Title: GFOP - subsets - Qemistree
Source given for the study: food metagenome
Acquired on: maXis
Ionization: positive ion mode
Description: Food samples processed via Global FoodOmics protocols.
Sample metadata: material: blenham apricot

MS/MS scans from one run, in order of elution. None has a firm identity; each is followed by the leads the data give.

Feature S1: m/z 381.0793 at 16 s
381.0791 30 precursor
205.0674 23
203.0526 100 C6H12NaO6+
Annotation: Ion formula C15H18NaO10+; adduct and structure open. A better scan would help confirm this.

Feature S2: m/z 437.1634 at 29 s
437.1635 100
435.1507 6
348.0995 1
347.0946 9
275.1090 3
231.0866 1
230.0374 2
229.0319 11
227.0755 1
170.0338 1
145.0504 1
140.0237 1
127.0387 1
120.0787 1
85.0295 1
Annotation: Ion formula C16H30NaO12+; adduct and structure open. This ion alone may not settle the call.

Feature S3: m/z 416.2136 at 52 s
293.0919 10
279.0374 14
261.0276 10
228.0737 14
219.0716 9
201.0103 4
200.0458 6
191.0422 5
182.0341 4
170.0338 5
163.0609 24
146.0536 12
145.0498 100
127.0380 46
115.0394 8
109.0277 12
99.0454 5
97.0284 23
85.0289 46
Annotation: Fragments with one fitting formula: 163.0609 C6H11O5+, 145.0498 C6H9O4+, 115.0394 C5H7O3+, 97.0284 C5H5O2+, 85.0289 C4H5O2+. Commonly read as 163.0609 (hexose oxonium), though other structures fit.

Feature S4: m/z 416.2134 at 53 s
321.0482 6
293.0872 6
279.0398 30
261.0256 4
237.0289 7
228.0766 23
219.0701 12
219.0188 9
200.0436 10
191.0418 4
177.0088 4
170.0337 15
163.0605 19 C6H11O5+
146.0515 9
145.0496 100 C6H9O4+
128.0426 4
127.0395 53 C6H7O3+
115.0395 6 C5H7O3+
109.0287 19 C6H5O2+
97.0288 26 C5H5O2+
91.0391 5 C3H7O3+
85.0289 61 C4H5O2+
81.0350 4
Annotation: [M+NH4]+ of C16H30O11; a weak lead is CCCCOC1OC(CO)C(OC2OC(CO)C(O)C(O)C2O)C(O)C1O or something close to it.
Ranked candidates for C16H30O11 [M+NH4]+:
- CCCCOC1OC(CO)C(OC2OC(CO)C(O)C(O)C2O)C(O)C1O 0.34
- none of these 0.66

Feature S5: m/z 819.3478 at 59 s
422.1721 18
421.1686 100 C16H30NaO11+
418.6617 9
418.1605 19
Annotation: [2M+Na]+ of C16H30O11; a weak lead is CCCCOC1OC(CO)C(OC2OC(CO)C(O)C(O)C2O)C(O)C1O or something close to it. This ion alone may not settle the call.

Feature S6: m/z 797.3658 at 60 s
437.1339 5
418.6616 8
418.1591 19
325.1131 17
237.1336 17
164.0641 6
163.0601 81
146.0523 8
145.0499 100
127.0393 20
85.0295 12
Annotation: Fragments with one fitting formula: 145.0499 C6H9O4+, 127.0393 C6H7O3+.

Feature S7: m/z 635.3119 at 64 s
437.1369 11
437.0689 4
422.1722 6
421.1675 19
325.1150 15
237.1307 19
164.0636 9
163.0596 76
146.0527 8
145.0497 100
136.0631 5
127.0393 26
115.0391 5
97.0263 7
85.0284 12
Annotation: Fragments with one fitting formula: 127.0393 C6H7O3+, 85.0284 C4H5O2+.

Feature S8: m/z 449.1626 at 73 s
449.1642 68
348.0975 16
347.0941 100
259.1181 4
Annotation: Ion formula C17H30NaO12+; adduct and structure open. This ion alone may not settle the call.

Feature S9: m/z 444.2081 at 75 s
363.0609 6
347.0957 100
321.0457 5
279.0383 10
247.1160 6
247.0397 5
237.0267 13 C10H7NO6+•
228.0747 4
221.0349 4
219.0204 8
203.0222 9
201.0039 4 C7H5O7+
191.0375 6
177.0083 11
163.0606 18 C6H11O5+
162.0722 7
158.9972 7
146.0538 11
145.0496 99 C6H9O4+
144.0670 10
128.0438 5
127.0395 55 C6H7O3+
124.0892 6
109.0294 12 C6H5O2+
99.0441 8 C5H7O2+
97.0290 27 C5H5O2+
86.0355 5
85.0295 57 C4H5O2+
Annotation: Likely formula C17H30O12 ([M+NH4]+, ion C17H34NO12+).

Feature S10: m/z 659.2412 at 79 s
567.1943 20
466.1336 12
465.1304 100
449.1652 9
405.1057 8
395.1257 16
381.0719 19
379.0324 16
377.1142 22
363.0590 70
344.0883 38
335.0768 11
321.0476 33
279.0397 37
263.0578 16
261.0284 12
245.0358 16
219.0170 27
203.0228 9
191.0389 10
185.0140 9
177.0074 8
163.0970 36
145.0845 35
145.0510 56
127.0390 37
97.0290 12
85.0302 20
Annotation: Fragments with one fitting formula: 163.0970 C7H15O4+, 145.0510 C7H5N4+, 127.0390 C6H7O3+, 97.0290 C5H5O2+.

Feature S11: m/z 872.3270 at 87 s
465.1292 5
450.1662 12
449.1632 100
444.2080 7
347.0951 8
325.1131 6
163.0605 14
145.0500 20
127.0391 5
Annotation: Fragments with one fitting formula: 163.0605 C6H11O5+, 145.0500 C6H9O4+.

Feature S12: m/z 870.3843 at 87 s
567.1985 5
465.1285 10
450.1661 8
449.1635 100 C29H23NO4+•
446.1553 4 C33H20NO+
444.2080 13 C17H34NO12+
395.1194 5 C15H23O12+
347.0944 8
344.0864 8
325.1145 11 C12H21O10+
265.1277 6
163.0606 25 C6H11O5+
145.0501 35 C6H9O4+
127.0389 7 C6H7O3+
85.0296 4 C4H5O2+
Annotation: Tentative composition C34H64NO24+. This ion alone may not settle the call.

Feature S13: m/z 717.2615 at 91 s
450.1690 9
449.1605 12
295.1272 7
292.0874 15
291.0869 100 C15H15O6+
166.0873 4
165.0547 14 C9H9O3+
147.0420 5
145.0508 5 C6H9O4+
140.0436 6
139.0392 75 C7H7O3+
123.0442 19 C7H7O2+
Annotation: Tentative composition C32H45O18+.

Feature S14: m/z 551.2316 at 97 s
288.1130 13
287.1103 100 C11H20NaO7+
185.0427 11 C6H10NaO5+
Annotation: Tentative composition C22H40NaO14+.

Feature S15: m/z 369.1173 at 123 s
194.0203 5
193.0497 28 C10H9O4+
178.0574 12
177.0553 100 C10H9O3+
163.0405 10 C9H7O3+
149.0599 11 C9H9O2+
146.0359 7
145.0292 73 C9H5O2+
133.0484 4
127.0408 6
117.0338 11 C8H5O+
115.0392 6 C5H7O3+
85.0294 8 C4H5O2+
Annotation: [M+H]+ of C17H20O9; best candidate, uncertain: 3-O-Feruloylquinic acid, COc1cc(C=CC(=O)OC2CC(O)(C(=O)O)CC(O)C2O)ccc1O.
Ranked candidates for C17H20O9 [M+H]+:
- 3-O-Feruloylquinic acid, COc1cc(C=CC(=O)OC2CC(O)(C(=O)O)CC(O)C2O)ccc1O 0.53
- COc1ccc(C=CC(=O)OC2CC(O)(C(=O)O)CC(O)C2O)cc1O 0.08
- 4-Feruloylquinic acid, COc1cc(C=CC(=O)OC2C(O)CC(O)(C(=O)O)CC2O)ccc1O 0.04
- none of these 0.35

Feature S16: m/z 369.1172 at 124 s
279.0384 11
209.0456 10 C10H9O5+
193.0504 27 C10H9O4+
178.0572 11
177.0546 100 C10H9O3+
163.0400 15 C9H7O3+
149.0596 7 C9H9O2+
145.0286 53 C9H5O2+
133.0518 7
127.0402 12 C6H7O3+
117.0319 5
97.0304 10
85.0296 10 C4H5O2+
Annotation: [M+H]+ of C17H20O9; best candidate, uncertain: 3-O-Feruloylquinic acid, COc1cc(C=CC(=O)OC2CC(O)(C(=O)O)CC(O)C2O)ccc1O. Likely class: Organooxygen compounds.
Ranked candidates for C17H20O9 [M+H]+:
- 3-O-Feruloylquinic acid, COc1cc(C=CC(=O)OC2CC(O)(C(=O)O)CC(O)C2O)ccc1O 0.52
- COc1ccc(C=CC(=O)OC2CC(O)(C(=O)O)CC(O)C2O)cc1O 0.08
- 4-Feruloylquinic acid, COc1cc(C=CC(=O)OC2C(O)CC(O)(C(=O)O)CC2O)ccc1O 0.04
- none of these 0.36

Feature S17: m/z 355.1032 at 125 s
194.0528 9
193.0498 100 C10H9O4+
178.0261 5
164.0439 6
163.0396 61 C9H7O3+
145.0283 8 C9H5O2+
135.0445 10 C8H7O2+
133.0287 6 C8H5O2+
Annotation: [M+H]+ of C16H18O9; a weak lead is Chlorogenic Acid, O=C(C=Cc1ccc(O)c(O)c1)OC1CC(O)(C(=O)O)CC(O)C1O or something close to it.
Ranked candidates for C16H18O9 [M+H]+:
- Chlorogenic Acid, O=C(C=Cc1ccc(O)c(O)c1)OC1CC(O)(C(=O)O)CC(O)C1O 0.38
- Scopolin, COc1cc2ccc(=O)oc2cc1OC1OC(CO)C(O)C(O)C1O 0.12
- Magnolioside, COc1cc2oc(=O)ccc2cc1OC1OC(CO)C(O)C(O)C1O 0.05
- none of these 0.45

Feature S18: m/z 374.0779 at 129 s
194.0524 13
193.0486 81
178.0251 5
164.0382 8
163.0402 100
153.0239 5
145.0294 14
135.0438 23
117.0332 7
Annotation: No annotation.

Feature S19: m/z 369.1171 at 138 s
209.1548 7
209.0464 8
193.0492 23
178.0586 9
177.0551 100 C10H9O3+
163.0419 10
149.0569 6
145.0292 48 C9H5O2+
121.1025 8 C9H13+
117.0336 5 C8H5O+
107.0866 5 C8H11+
Annotation: Tentative composition C17H21O9+. A better scan would help confirm this.
Ranked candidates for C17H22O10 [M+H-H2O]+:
- COc1cc(C=CC(=O)OCC2OC(O)C(O)C(O)C2O)cc(OC)c1O 0.09
- Sinapoylhexoside, COc1cc(C=CC(=O)OC2OC(CO)C(O)C(O)C2O)cc(OC)c1O 0.09
- COc1cc(C=CC(=O)OCC(O)C(O)C(O)C(O)C=O)cc(OC)c1O 0.04
- none of these 0.78
